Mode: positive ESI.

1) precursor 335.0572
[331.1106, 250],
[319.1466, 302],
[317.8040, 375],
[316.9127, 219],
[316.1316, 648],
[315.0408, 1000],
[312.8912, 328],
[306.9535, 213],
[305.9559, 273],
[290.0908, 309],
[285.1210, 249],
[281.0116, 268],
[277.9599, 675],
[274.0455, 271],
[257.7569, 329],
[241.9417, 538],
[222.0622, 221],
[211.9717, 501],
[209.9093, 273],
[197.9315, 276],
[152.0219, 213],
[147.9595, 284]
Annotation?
Ion formula probably C17H13ClN2NaO2+. This ion alone may not settle the call. Much of the strong signal is not assigned to this ion. RT 2.2 min.

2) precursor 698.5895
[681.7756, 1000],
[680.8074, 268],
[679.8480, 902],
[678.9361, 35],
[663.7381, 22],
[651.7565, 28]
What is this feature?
Reads as inorganic or metal-containing ion. RT 5.1 min.

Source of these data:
Species: Fungi
Instrument: amaZon X
Preparation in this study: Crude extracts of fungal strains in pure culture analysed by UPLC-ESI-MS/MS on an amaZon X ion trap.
Material: crude extract of pure fungal culture
Setting: root endosphere isolate
Method: UPLC-ESI-MS/MS, amaZon X
Data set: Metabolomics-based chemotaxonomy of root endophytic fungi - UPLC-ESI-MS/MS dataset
